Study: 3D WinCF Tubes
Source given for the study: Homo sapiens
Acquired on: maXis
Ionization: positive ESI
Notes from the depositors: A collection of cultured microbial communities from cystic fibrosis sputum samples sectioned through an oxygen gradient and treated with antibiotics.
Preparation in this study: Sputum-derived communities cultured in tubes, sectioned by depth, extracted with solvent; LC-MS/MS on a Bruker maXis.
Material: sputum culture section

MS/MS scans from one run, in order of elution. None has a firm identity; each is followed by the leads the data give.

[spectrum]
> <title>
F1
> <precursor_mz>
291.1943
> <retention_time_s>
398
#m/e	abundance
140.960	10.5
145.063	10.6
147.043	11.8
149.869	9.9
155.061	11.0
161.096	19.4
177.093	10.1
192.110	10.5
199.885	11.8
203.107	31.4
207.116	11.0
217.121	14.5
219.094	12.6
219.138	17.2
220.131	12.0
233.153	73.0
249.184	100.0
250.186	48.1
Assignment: Tentative composition C18H27O3+. Confidence 0.57.
Fragment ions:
- 145.063 C10H9O+ (C8H18O2 lost)
- 147.043 C9H7O2+ (C9H20O lost)
- 161.096 C11H13O+ (C7H14O2 lost)
- 203.107 C13H15O2+ (C5H12O lost)
- 207.116 C16H15+ (C2H12O3 lost)
- 217.121 C14H17O2+ (C4H10O lost)
- 219.138 C14H19O2+ (C4H8O lost)
- 233.153 C15H21O2+ (C3H6O lost)
- 249.184 C16H25O2+ (C2H2O lost)

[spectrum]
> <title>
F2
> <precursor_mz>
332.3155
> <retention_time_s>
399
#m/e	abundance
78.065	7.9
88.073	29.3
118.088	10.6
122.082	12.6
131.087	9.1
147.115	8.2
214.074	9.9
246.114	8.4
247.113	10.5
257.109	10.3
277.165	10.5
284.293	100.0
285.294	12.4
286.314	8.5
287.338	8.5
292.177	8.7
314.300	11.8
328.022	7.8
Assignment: Tentative composition C19H42NO3+. Confidence 0.82.
Fragment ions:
- 122.082 C4H12NO3+
- 147.115 C11H15+ (C8H27NO3 lost)
- 284.293 C18H38NO+ (CH4O2 lost)

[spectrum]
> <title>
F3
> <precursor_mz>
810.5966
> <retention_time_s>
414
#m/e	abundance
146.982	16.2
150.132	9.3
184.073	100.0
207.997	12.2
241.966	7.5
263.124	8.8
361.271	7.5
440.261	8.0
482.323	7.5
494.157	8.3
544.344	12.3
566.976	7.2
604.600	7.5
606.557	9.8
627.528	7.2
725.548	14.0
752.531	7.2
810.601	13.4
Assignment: Likely formula C46H84NO8P ([M+H]+, ion C46H85NO8P+). Likely class: Glycerophospholipids. Confidence 0.74.
Fragment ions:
- 146.982 C4H4O4P+
- 361.271 C23H37O3+
- 482.323 C23H49NO7P+
- 604.600 C40H78NO2+
- 725.548 C42H78O7P+ (C4H7NO lost)
- 810.601 C46H85NO8P+ (precursor)

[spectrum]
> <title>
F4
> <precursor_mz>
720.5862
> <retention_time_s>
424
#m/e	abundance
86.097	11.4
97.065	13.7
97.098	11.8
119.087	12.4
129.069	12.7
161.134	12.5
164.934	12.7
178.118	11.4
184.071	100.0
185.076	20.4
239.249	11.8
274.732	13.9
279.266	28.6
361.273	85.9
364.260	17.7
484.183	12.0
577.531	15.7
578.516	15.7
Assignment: A weak lead: PC O-32:0, C40H82NO7P, [M+H]+. Confidence 0.57.
Fragment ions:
- 86.097 C5H12N+
- 97.065 C6H9O+
- 129.069 C10H9+
- 279.266 C19H35O+
- 361.273 C23H37O3+
- 577.531 C34H74O4P+ (C6H9NO3 lost)

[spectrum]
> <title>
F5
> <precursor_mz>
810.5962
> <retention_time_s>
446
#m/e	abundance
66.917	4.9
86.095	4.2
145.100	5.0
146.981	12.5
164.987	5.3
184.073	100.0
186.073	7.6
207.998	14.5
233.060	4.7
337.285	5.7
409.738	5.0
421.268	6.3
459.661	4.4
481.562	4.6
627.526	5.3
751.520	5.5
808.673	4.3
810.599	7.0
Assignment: Likely formula C46H84NO8P ([M+H]+, ion C46H85NO8P+). Likely class: Glycerophospholipids. Confidence 0.92.
Fragment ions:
- 86.095 C5H12N+
- 145.100 C11H13+
- 207.998 C5H7NO6P+
- 233.060 C16H9O2+
- 751.520 C43H76O8P+ (C3H9N lost)
- 810.599 C46H85NO8P+ (precursor)

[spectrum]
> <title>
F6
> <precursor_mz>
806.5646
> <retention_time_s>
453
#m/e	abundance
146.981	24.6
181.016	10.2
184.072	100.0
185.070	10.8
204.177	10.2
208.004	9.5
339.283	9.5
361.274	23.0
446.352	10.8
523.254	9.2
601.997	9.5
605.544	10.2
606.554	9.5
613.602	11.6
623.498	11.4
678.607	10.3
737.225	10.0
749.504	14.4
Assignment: A weak lead: PC 38:6, C46H80NO8P, [M+H]+. Confidence 0.57.
Fragment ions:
- 361.274 C23H37O3+
- 749.504 C43H74O8P+ (C3H7N lost)

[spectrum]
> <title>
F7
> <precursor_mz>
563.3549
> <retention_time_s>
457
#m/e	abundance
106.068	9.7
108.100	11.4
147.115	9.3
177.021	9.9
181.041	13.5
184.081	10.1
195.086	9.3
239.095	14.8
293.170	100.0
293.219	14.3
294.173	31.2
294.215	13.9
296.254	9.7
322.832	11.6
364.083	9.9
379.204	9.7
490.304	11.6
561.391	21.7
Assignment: The ion is C30H52NaO8+. This scan alone may not settle the call. Some main peaks are unassigned, so the spectrum may be mixed.

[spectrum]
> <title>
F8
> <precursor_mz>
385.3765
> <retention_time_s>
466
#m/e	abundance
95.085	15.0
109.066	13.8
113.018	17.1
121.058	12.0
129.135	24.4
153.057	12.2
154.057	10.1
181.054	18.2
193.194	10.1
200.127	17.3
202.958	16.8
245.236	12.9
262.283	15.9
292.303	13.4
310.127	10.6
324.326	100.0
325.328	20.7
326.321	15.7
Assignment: Tentative composition C23H49N2O2+. This scan alone may not settle the call.

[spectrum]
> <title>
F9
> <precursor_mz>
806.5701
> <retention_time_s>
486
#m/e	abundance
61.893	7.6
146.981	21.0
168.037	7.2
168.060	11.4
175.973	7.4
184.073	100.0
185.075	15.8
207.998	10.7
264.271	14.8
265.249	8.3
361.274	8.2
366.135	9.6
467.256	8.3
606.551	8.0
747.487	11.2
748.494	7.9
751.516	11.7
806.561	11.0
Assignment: Likely the lipid PC 38:6 (C46H80NO8P, [M+H]+). Confidence 0.74.
Fragment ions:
- 175.973 C4H3NO5P+
- 207.998 C5H7NO6P+
- 265.249 C18H33O+
- 361.274 C23H37O3+
- 467.256 C25H40O6P+
- 747.487 C43H72O8P+ (C3H9N lost)
- 748.494 C42H71NO8P+ (C4H10 lost)
- 806.561 C46H81NO8P+ (precursor)

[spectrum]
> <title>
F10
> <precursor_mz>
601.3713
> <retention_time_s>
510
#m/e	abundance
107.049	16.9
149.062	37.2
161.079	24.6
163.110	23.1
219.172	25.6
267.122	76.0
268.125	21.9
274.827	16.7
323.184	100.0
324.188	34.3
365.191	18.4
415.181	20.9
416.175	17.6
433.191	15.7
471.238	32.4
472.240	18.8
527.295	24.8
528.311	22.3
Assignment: Likely formula C35H52O8 ([M+H]+, ion C35H53O8+). Likely class: Benzene and substituted derivatives. This scan alone may not settle the call. Confidence 0.73.
Fragment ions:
- 107.049 C7H7O+
- 161.079 C7H13O4+
- 163.110 C11H15O+
- 219.172 C15H23O+
- 267.122 C14H19O5+
- 323.184 C18H27O5+
- 471.238 C27H35O7+ (C8H18O lost)
- 527.295 C31H43O7+ (C4H10O lost)

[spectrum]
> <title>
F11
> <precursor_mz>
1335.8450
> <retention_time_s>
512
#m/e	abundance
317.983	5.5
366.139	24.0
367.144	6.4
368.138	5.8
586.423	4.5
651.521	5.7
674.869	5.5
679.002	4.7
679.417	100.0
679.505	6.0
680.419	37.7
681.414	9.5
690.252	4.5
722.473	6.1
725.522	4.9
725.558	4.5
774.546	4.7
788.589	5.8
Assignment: Tentative composition C78H120NaO16+. Another ion of the same compound would help confirm this. Some main peaks are unassigned, so the spectrum may be mixed.

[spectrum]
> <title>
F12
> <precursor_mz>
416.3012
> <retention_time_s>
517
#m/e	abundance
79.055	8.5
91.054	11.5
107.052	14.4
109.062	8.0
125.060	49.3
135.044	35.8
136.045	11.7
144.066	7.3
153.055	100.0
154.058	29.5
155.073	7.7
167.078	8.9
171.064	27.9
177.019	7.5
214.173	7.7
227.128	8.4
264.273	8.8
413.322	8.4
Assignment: Tentative composition C23H38N5O2+. This scan alone may not settle the call.

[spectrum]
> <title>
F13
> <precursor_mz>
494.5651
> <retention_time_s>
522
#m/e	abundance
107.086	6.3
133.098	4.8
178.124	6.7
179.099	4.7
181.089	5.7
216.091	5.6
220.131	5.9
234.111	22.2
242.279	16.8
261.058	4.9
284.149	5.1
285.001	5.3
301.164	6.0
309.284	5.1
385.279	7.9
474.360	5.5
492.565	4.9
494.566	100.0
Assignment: Tentative composition C34H72N+. This scan alone may not settle the call.

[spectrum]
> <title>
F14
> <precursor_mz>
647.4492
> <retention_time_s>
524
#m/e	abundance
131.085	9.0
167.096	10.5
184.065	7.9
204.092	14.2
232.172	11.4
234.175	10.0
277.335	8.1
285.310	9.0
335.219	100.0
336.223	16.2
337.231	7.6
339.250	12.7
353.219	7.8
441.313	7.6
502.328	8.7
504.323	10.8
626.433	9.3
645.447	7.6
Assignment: Tentative composition C36H64NaO8+. Confidence 0.55.
Fragment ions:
- 131.085 C10H11+
- 337.231 C18H34NaO4+

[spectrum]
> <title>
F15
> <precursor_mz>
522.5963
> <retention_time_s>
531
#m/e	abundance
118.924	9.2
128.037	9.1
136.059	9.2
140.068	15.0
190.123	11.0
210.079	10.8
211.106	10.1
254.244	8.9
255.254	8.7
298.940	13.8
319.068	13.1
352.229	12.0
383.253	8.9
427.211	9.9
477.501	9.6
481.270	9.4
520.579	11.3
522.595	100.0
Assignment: Tentative composition C36H76N+.

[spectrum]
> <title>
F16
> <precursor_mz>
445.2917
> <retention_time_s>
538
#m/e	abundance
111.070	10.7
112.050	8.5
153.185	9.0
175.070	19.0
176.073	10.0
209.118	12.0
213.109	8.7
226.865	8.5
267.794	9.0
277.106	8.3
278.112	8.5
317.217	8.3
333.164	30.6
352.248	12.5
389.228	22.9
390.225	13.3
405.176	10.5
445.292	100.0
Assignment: Tentative composition C25H42NaO5+. Another ion of the same compound would help confirm this.

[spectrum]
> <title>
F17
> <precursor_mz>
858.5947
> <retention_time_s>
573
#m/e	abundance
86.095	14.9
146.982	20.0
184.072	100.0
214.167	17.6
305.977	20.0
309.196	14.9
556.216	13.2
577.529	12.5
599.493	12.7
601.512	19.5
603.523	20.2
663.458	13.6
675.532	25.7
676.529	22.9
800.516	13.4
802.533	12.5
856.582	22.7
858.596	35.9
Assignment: Losses from the precursor: C4H8 to 802.533. Low-mass fragments fit 86.095 C5H12N+. Formula: undetermined. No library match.

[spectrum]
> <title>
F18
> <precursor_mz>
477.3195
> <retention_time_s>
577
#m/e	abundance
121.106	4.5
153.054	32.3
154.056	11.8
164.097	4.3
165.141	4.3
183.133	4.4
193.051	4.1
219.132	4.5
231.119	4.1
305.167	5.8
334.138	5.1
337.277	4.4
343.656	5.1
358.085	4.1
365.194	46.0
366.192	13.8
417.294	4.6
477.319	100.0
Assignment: Likely formula C26H46O6 ([M+Na]+, ion C26H46NaO6+). This scan alone may not settle the call. Confidence 0.84.
Fragment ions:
- 153.054 C8H9O3+
- 231.119 C9H20NaO5+
- 365.194 C18H30NaO6+ (C8H16 lost)
- 417.294 C24H42NaO4+ (C2H4O2 lost)
- 477.319 C26H46NaO6+ (precursor)

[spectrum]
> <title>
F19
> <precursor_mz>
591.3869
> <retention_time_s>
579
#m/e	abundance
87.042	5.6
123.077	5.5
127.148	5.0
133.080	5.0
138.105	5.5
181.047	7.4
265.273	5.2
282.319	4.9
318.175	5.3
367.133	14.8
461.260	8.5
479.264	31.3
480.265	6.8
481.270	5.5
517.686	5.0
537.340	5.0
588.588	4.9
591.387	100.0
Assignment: Tentative composition C34H55O8+. This scan alone may not settle the call.

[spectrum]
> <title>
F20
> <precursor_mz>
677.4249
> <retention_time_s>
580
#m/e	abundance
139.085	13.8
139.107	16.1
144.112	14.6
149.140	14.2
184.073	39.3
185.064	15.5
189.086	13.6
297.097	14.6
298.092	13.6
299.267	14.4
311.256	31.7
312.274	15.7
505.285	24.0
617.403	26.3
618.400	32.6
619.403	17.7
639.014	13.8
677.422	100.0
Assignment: Losses from the precursor: C2H4O2 to 617.403. Low-mass fragments fit 149.140 C5H17N4O+. Formula: undetermined. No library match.

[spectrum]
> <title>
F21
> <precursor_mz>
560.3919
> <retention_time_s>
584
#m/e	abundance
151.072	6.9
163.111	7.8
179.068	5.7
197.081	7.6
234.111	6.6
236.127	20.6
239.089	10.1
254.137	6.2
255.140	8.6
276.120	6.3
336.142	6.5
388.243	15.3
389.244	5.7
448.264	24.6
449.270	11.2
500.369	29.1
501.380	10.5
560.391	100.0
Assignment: Likely formula C31H55NO6 ([M+Na]+, ion C31H55NNaO6+). Confidence 0.80.
Fragment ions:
- 151.072 C7H12NaO2+
- 163.111 C11H15O+
- 179.068 C8H12NaO3+
- 197.081 C10H13O4+
- 236.127 C13H18NO3+
- 336.142 C15H23NNaO6+
- 388.243 C21H35NNaO4+ (C10H20O2 lost)
- 448.264 C23H39NNaO6+ (C8H16 lost)
- 500.369 C29H51NNaO4+ (C2H4O2 lost)
- 560.391 C31H55NNaO6+ (precursor)

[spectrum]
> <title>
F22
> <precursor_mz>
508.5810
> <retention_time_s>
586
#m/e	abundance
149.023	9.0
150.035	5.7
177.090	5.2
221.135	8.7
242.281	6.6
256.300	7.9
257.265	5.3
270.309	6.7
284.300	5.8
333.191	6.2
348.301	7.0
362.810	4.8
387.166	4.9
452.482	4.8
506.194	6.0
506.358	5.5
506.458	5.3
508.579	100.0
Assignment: Tentative composition C35H74N+.

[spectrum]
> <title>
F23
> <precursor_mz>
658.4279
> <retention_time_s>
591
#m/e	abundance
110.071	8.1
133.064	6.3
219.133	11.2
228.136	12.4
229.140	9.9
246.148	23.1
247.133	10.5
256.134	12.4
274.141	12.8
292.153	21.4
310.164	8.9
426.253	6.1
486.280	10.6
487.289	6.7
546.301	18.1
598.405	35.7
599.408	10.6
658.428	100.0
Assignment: Tentative composition C36H61NNaO8+. Another ion of the same compound would help confirm this. Confidence 0.51.
Fragment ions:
- 133.064 C9H9O+
- 219.133 C12H20NaO2+
- 229.140 C10H22NaO4+
- 246.148 C15H20NO2+
- 247.133 C15H19O3+
- 256.134 C16H18NO2+
- 310.164 C16H24NO5+
- 486.280 C26H41NNaO6+ (C10H20O2 lost)
- 546.301 C28H45NNaO8+ (C8H16 lost)
- 598.405 C34H57NNaO6+ (C2H4O2 lost)
- 658.428 C36H61NNaO8+ (precursor)

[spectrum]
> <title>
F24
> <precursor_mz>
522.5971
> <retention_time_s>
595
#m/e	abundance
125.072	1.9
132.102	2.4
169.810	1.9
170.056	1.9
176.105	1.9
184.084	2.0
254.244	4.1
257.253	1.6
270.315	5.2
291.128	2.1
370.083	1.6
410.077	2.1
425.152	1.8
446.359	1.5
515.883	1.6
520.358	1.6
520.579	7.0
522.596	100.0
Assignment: The ion is C36H76N+.

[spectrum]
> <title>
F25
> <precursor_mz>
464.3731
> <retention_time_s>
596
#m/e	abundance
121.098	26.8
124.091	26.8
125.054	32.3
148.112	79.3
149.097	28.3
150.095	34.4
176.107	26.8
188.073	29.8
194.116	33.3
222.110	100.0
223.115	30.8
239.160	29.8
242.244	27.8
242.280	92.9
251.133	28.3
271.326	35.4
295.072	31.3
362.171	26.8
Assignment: Tentative composition C28H50NO4+. Some main peaks are unassigned, so the spectrum may be mixed.
